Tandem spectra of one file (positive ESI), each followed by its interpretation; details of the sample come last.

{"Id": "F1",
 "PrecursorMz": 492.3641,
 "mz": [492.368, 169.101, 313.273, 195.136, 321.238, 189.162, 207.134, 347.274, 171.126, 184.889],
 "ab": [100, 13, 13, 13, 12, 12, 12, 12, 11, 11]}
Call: Tentative composition C27H51NNaO5+. This ion alone may not settle the call. tR 482 s.

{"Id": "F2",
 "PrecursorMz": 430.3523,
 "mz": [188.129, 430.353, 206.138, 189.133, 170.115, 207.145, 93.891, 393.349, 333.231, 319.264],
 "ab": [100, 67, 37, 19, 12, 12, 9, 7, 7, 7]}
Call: Ion C24H48NO5+, likely [M+H]+ of C24H47NO5; structure open. Class: Fatty Acyls. This scan alone may not settle the call. tR 453 s.
Fragment ions: 188.129: C9H18NO3+; 206.138: C9H20NO4+; 319.264: C21H35O2+ (loss of C3H13NO3); 430.353: C24H48NO5+ (precursor)

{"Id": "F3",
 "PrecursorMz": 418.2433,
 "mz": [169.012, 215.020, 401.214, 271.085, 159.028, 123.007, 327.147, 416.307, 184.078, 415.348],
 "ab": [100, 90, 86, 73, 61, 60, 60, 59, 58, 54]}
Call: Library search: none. Formula: undetermined. Mass differences fit NH3 to 401.214. tR 390 s.

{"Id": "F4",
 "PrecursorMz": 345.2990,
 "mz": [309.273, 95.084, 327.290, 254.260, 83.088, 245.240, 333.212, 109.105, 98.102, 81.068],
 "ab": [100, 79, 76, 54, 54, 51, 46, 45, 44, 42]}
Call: Tentative composition C20H41O4+. Much of the strong signal is not assigned to this ion. tR 459 s.

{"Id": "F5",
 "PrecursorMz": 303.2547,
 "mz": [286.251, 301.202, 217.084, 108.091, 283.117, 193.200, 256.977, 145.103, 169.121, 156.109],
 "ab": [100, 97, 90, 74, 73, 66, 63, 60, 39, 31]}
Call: Tentative composition C17H35O4+. This scan alone may not settle the call. Much of the strong signal is not assigned to this ion. tR 364 s.

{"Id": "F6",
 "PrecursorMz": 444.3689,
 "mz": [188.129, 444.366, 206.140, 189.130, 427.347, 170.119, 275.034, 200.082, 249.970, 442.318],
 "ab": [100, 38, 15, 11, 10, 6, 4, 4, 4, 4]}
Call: Tentative composition C25H50NO5+. tR 473 s.
Fragment ions: 188.129: C9H18NO3+; 206.140: C9H20NO4+

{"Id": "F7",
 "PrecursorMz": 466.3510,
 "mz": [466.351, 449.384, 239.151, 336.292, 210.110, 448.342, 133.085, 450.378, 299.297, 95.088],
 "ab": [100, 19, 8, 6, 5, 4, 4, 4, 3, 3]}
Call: Tentative composition C25H49NNaO5+. This ion alone may not settle the call. tR 473 s.

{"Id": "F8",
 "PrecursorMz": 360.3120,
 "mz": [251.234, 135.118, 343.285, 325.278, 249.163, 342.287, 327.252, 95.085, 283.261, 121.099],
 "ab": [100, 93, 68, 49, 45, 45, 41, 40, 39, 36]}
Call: Tentative composition C20H42NO4+. tR 440 s.

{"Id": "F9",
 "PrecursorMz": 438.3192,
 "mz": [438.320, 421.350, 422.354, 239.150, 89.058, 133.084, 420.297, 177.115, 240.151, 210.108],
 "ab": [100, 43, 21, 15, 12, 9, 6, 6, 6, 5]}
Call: Ion formula C23H45NNaO5+; adduct and structure open. This ion alone may not settle the call. tR 433 s.

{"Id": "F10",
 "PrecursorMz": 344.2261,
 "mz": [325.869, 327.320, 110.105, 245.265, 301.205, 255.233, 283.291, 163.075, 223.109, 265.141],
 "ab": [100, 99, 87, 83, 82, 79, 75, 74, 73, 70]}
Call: Tentative composition C14H34NO8+. This spectrum alone may not be enough to confirm it. Much of the strong signal is not assigned to this ion. tR 352 s.

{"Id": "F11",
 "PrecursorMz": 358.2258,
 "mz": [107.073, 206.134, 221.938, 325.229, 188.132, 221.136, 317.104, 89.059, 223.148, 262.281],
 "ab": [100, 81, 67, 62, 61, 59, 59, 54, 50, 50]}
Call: Ion formula C15H36NO6S+; adduct and structure open. This scan alone may not settle the call. Much of the strong signal is not assigned to this ion. tR 348 s.

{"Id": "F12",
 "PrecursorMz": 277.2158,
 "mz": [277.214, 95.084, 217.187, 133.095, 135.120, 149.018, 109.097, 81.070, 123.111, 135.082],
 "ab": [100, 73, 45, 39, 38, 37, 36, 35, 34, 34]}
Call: Tentative composition C18H29O2+. Much of the strong signal is not assigned to this ion. tR 364 s.

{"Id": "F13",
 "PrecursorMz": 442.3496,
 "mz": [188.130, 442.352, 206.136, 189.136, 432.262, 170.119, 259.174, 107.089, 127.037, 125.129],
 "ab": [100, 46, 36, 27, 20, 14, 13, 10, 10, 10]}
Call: Ion formula C25H48NO5+; adduct and structure open. This scan alone may not settle the call. tR 444 s.

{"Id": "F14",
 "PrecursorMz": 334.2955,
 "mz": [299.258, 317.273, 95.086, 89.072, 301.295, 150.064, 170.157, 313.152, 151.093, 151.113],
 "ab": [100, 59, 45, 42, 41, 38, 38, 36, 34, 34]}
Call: A weak lead: MG 15:0, C18H36O4, [M+NH4]+. Much of the strong signal is not assigned to this ion. tR 426 s.

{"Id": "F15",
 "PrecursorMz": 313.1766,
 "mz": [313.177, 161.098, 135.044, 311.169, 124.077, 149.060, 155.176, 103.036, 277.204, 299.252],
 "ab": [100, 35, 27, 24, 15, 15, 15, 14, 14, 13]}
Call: Tentative composition C18H26NaO3+. This ion alone may not settle the call. tR 444 s.

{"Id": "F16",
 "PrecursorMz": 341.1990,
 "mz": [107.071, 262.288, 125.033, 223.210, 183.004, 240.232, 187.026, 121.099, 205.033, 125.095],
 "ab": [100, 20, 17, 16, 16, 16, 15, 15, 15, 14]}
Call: Ion formula C15H33O6S+; adduct and structure open. This scan alone may not settle the call. Much of the strong signal is not assigned to this ion. tR 346 s.

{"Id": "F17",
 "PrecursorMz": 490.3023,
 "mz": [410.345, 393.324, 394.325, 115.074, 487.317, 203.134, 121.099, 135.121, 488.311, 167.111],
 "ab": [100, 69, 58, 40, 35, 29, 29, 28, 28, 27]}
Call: Ion formula C21H48NO9S+; adduct and structure open. This scan alone may not settle the call. tR 359 s.

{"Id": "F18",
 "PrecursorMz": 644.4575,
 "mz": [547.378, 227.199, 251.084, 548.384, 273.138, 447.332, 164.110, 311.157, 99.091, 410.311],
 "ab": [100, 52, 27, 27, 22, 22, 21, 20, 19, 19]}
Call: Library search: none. Formula: undetermined. Fragments with one fitting formula: 99.091 C5H11N2+. tR 366 s.

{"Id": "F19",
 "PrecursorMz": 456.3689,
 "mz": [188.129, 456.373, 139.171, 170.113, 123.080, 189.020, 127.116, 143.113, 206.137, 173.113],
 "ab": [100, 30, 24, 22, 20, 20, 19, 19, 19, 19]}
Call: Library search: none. Formula: undetermined. tR 465 s.

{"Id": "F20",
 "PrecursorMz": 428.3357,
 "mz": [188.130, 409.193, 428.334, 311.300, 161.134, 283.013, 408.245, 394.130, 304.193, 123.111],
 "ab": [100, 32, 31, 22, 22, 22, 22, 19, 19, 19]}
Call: Tentative composition C24H46NO5+. This scan alone may not settle the call. Much of the strong signal is not assigned to this ion. tR 428 s.

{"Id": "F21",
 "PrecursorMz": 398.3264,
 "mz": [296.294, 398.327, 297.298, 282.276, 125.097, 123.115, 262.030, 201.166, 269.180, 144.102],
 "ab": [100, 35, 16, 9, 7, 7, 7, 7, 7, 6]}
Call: Tentative composition C23H44NO4+. tR 356 s.
Fragment ions: 123.115: C9H15+; 144.102: C7H14NO2+; 282.276: C18H36NO+ (loss of C5H8O3); 296.294: C19H38NO+ (loss of C4H6O3); 398.327: C23H44NO4+ (precursor)

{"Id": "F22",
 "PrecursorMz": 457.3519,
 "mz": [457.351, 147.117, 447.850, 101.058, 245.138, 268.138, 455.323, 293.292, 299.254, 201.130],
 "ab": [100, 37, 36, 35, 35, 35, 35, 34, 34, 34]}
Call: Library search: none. Formula: undetermined. Fragments with one fitting formula: 147.117 C11H15+. tR 430 s.

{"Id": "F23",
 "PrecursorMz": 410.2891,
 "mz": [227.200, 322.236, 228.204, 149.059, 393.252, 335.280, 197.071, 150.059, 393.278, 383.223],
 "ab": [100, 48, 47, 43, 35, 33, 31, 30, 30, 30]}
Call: Tentative composition C23H40NO5+. This scan alone may not settle the call. Much of the strong signal is not assigned to this ion. tR 481 s.

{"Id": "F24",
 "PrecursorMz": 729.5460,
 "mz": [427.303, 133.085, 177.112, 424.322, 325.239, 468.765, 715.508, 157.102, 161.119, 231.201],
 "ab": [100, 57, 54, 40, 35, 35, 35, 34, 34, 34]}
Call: Tentative composition C36H77N2O12+. This ion alone may not settle the call. Much of the strong signal is not assigned to this ion. tR 405 s.

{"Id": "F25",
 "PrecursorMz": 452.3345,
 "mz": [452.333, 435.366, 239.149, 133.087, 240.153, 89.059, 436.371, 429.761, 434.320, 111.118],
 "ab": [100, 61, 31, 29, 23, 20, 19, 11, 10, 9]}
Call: Ion formula C24H47NNaO5+; adduct and structure open. This ion alone may not settle the call. tR 454 s.

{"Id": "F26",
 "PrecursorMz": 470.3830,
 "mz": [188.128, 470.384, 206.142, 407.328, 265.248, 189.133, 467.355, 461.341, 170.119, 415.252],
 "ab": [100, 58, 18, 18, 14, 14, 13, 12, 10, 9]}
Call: Tentative composition C27H52NO5+. tR 480 s.
Fragment ions: 188.128: C9H18NO3+; 470.384: C27H52NO5+ (precursor)

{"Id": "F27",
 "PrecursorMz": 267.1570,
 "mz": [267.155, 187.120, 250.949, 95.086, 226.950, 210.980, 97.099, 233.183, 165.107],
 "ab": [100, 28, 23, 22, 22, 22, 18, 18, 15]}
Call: Tentative composition C13H24NaO4+. This ion alone may not settle the call. tR 349 s.

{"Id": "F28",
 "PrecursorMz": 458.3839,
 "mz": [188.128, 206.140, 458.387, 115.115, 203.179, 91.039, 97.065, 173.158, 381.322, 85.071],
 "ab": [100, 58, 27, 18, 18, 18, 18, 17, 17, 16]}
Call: Tentative composition C26H52NO5+. This ion alone may not settle the call. tR 485 s.

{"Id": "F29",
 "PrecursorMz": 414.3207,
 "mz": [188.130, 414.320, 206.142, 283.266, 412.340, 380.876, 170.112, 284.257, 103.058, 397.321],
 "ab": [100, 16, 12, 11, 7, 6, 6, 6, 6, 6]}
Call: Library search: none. Formula: undetermined. tR 407 s.

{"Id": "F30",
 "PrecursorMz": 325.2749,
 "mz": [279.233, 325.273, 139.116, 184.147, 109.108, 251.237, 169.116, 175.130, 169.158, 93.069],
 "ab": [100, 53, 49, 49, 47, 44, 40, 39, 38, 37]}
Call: Tentative composition C20H37O3+. This scan alone may not settle the call. tR 465 s.

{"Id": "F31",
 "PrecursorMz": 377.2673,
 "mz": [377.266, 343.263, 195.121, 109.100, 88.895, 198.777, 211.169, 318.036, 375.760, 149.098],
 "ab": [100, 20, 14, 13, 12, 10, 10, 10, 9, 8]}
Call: Tentative composition C21H38NaO4+. This ion alone may not settle the call. tR 437 s.

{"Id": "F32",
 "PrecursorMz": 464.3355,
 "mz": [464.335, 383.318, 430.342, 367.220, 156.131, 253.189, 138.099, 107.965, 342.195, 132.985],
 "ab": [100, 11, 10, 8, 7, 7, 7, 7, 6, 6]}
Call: Ion formula C25H47NNaO5+; adduct and structure open. This ion alone may not settle the call. tR 443 s.

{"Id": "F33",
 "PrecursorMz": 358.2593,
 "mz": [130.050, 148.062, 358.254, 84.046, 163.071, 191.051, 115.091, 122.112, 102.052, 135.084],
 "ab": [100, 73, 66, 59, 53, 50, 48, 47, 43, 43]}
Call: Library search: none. Formula: undetermined. Fragments with one fitting formula: 130.050 C5H8NO3+, 84.046 C4H6NO+. Often a marker: 84.046 (glutamate or glutamine fragment); isomers are possible. tR 363 s.

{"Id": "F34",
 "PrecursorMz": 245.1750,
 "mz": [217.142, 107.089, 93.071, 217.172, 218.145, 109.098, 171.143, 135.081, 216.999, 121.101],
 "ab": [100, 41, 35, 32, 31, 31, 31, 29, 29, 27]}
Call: [M+H]+ of C13H24O4; best candidate, uncertain: Diethyl azelate, CCOC(=O)CCCCCCCC(=O)OCC. Much of the strong signal is not assigned to this ion. tR 349 s.

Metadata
Sample origin: Homo sapiens
Instrument: maXis
Run details: method: C18 positive ESI, maXis Q-TOF; material: skin swab, Face; time: week 5.5; treatment: common beauty products applied; clinical group: healthy
Study: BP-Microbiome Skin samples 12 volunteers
